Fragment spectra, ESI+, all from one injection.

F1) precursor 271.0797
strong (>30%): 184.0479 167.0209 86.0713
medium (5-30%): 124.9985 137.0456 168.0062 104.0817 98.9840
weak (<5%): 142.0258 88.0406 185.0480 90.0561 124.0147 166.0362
[M+H]+ of C6H15N4O6P, probably Lombricine, NC(N)=NCCOP(=O)(O)OCC(N)C(=O)O. Likely class: Carboxylic acids and derivatives. Elutes at 0.3 min.
Peak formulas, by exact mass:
- 86.0713: C3H8N3+
- 98.9840: H4O4P+
- 104.0817: C3H10N3O+
- 124.9985: C4HN2O3+
- 137.0456: C5H5N4O+
- 142.0258: C2H9NO4P+
- 167.0209: C3H8N2O4P+
- 168.0062: C3H7NO5P+
- 184.0479: C3H11N3O4P+
Structure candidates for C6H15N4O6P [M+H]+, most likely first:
- Lombricine, NC(N)=NCCOP(=O)(O)OCC(N)C(=O)O, p=0.73
- not listed, p=0.27

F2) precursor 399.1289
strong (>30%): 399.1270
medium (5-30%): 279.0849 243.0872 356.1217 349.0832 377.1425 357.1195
Tentatively Riboflavin, Cc1cc2nc3c(=O)[nH]c(=O)nc-3n(CC(O)C(O)C(O)CO)c2cc1C (C17H20N4O6, [M+Na]+). Likely class: Pteridines and derivatives. Elutes at 3.3 min.
Peak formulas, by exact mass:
- 356.1217: C16H19N3NaO5+
- 357.1195: C17H17N4O5+
- 399.1270: precursor
Structure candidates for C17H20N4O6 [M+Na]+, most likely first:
- Riboflavin, Cc1cc2nc3c(=O)[nH]c(=O)nc-3n(CC(O)C(O)C(O)CO)c2cc1C, p=0.67
- Cc1cc(CC(O)C(O)C(O)CO)c2nc3[nH]c(=O)[nH]c(=O)c3nc2c1C, p=0.09
- Cc1ccc2c(nc3c(=O)[nH]c(=O)nc-3n2CC(O)C(O)C(O)CO)c1C, p=0.04
- Cc1cc2nc3[nH]c(=O)n(CC(O)C(O)C(O)CO)c(=O)c3nc2cc1C, p=0.04
- not listed, p=0.16

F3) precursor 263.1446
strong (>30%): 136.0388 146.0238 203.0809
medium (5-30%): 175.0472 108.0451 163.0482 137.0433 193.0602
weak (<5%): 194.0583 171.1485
Composition C19H19O+; not identified further. May be an in-source fragment. Much of the strong signal is not assigned to this ion. Elutes at 3.7 min.

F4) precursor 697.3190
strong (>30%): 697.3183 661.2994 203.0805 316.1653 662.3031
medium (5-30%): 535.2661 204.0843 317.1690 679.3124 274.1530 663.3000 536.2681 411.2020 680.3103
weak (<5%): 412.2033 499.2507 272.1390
Tentative composition C34H45N6O10+. This ion alone may not settle the call. Elutes at 4.0 min.
Peak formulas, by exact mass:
- 203.0805: C11H11N2O2+
- 316.1653: C17H22N3O3+
- 535.2661: C28H35N6O5+
- 661.2994: C34H41N6O8+
- 697.3183: precursor

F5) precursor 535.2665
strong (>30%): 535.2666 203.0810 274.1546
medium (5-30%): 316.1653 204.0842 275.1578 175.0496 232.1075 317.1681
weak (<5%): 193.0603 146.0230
[M+H]+ of C28H34N6O5, probably Otaplimastat, CC(=O)N(CCCCNCCCn1c(=O)[nH]c2ccccc2c1=O)CCCn1c(=O)[nH]c2ccccc2c1=O. Likely class: Diazanaphthalenes. Elutes at 4.1 min.
Peak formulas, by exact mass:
- 175.0496: C9H7N2O2+
- 193.0603: C9H9N2O3+
- 203.0810: C11H11N2O2+
- 232.1075: C12H14N3O2+
- 274.1546: C15H20N3O2+
- 316.1653: C17H22N3O3+
- 535.2666: precursor
Structure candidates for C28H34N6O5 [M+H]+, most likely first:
- Otaplimastat, CC(=O)N(CCCCNCCCn1c(=O)[nH]c2ccccc2c1=O)CCCn1c(=O)[nH]c2ccccc2c1=O, p=0.77
- not listed, p=0.23

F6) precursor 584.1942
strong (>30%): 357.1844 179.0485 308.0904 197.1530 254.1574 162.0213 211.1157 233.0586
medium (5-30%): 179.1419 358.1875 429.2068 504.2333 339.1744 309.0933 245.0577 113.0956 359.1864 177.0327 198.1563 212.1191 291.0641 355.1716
Formula candidates: C30H34NO9S+ (score 0.15, explains 90%). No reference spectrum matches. Elutes at 4.5 min.

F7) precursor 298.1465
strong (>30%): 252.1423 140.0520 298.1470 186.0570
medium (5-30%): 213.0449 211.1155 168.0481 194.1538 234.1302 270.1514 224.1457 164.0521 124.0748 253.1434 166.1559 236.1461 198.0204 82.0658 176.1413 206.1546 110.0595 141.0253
C15H24NO3S+; most likely C15H23NO3S as [M+H]+. No structure assigned. Elutes at 5.7 min.
Peak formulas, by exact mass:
- 82.0658: C5H8N+
- 110.0595: C6H8NO+
- 124.0748: C7H10NO+
- 140.0520: C7H10NS+
- 164.0521: C9H10NS+
- 168.0481: C8H10NOS+
- 186.0570: C8H12NO2S+
- 194.1538: C12H20NO+
- 206.1546: C13H20NO+
- 211.1155: C12H19OS+
- 213.0449: C9H11NO3S+•
- 224.1457: C13H22NS+
- 234.1302: C14H20NS+
- 236.1461: C14H22NS+
- 252.1423: C14H22NOS+
- 270.1514: C14H24NO2S+
- 298.1470: precursor

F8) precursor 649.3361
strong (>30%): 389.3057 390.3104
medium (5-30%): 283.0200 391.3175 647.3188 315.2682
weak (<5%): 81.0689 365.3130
Tentatively the lipid LPI 22:4 (C31H53O12P, [M+H]+). Elutes at 7.0 min.
Peak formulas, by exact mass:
- 81.0689: C6H9+
- 283.0200: C8H12O9P+
- 315.2682: C22H35O+
- 389.3057: C25H41O3+

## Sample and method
Source given for the study: food metagenome
MS platform: maXis
Material: red worms
Method: dilution 5x
Dataset: GFOP - subsets - Qemistree
